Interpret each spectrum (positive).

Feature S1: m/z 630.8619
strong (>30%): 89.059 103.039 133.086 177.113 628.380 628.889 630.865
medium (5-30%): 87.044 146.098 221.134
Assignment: Small ions: 133.086 C6H13O3+, 103.039 C4H7O3+, 89.059 C4H9O2+, 87.044 C4H7O2+. Formula: undetermined. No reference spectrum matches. RT 3.8 min.

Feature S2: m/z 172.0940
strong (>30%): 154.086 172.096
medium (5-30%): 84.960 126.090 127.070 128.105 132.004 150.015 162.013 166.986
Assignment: Losses from the precursor: CO2 to 128.105. Formula: undetermined. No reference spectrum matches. RT 1.5 min.

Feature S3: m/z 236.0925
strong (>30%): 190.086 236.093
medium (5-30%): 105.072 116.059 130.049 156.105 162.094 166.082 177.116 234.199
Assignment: Losses from the precursor: CH2O2 to 190.086. Small ions: 130.049 C5H8NO3+. Tentative formulas, best first: C12H14NO4+ (score 0.42, explains 19%). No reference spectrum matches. RT 2.1 min.

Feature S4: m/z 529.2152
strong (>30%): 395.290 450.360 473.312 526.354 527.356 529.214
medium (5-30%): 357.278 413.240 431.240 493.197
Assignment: Losses from the precursor: H3PO4 to 431.240. Formula: undetermined. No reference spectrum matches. RT 4.6 min.

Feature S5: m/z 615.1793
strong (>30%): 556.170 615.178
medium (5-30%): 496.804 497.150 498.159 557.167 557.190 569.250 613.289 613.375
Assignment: Formula: undetermined. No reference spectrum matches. RT 4.9 min.

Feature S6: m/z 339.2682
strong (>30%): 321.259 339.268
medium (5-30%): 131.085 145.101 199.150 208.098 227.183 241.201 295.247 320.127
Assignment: Ion formula probably C24H35O+. RT 4.5 min.

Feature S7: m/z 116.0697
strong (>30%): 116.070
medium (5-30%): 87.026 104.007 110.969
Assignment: Ion formula probably C5H10NO2+. Possibly formed in the source. RT 2.1 min.

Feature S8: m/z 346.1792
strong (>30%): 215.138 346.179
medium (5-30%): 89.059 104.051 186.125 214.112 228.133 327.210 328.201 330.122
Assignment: Ion formula probably C15H28N3O4S+. Estimated probability 0.57. RT 2.5 min.
Fragment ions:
- 346.179 = C15H28N3O4S+ precursor
- 228.133 = C10H18N3O3+
- 215.138 = C10H19N2O3+
Candidates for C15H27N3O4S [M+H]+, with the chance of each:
- Met-Pro-Val, CSCCC(N)C(=O)N1CCCC1C(=O)NC(C(=O)O)C(C)C: 0.21
- Met-Val-Pro, CSCCC(N)C(=O)NC(C(=O)N1CCCC1C(=O)O)C(C)C: 0.04
- CCCC(NC(=O)C1CCCN1C(=O)C(N)CCSC)C(=O)O (in silico): 0.03
- none of these: 0.72

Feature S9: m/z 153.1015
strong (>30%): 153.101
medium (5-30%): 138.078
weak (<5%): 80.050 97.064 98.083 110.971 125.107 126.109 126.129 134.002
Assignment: Ion C8H13N2O+, likely [M+H]+ of C8H12N2O; structure open. Estimated probability 0.75. RT 2.5 min.
Fragment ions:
- 153.101 = C8H13N2O+ precursor
- 138.078 = C7H10N2O+•
- 125.107 = C7H13N2+
- 97.064 = C6H9O+
- 80.050 = C5H6N+
Candidates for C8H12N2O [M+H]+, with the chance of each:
- 2-isopropyl-3-methoxypyrazine, COc1nccnc1C(C)C: 0.44
- 2-isopropyl-6-methoxypyrazine, COc1cncc(C(C)C)n1: 0.05
- 2-Isopropyl-5-methoxypyrazine, COc1cnc(C(C)C)cn1: 0.04
- none of these: 0.47

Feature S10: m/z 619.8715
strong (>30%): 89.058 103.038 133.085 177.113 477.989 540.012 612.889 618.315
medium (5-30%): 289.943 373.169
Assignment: Small ions: 103.038 C4H7O3+. Formula: undetermined. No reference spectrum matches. RT 3.8 min.

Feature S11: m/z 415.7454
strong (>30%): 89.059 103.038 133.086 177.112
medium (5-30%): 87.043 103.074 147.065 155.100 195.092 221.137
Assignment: Small ions: 103.038 C4H7O3+, 89.059 C4H9O2+, 87.043 C4H7O2+. Formula: undetermined. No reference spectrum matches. RT 3.4 min.

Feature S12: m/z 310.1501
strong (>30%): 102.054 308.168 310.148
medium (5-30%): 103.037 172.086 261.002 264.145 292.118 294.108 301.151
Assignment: Losses from the precursor: CH2O2 to 264.145. Small ions: 102.054 C4H8NO2+. Formula: undetermined. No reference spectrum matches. RT 2.3 min.

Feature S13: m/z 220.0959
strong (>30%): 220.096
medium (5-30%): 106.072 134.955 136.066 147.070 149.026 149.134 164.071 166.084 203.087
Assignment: Formula: undetermined. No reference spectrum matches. RT 2.1 min.

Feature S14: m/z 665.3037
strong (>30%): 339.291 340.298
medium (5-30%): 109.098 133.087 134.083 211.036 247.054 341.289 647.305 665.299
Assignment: Formula: undetermined. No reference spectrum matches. RT 5.3 min.

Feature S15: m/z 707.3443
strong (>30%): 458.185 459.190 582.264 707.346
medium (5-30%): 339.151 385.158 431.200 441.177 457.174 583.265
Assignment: Formula: undetermined. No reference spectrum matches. RT 5.1 min.

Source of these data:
Species: Homo sapiens
Acquired on: maXis
Study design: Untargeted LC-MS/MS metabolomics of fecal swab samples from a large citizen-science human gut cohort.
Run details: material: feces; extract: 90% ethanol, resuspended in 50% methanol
Title: AmericanGut3K dataset
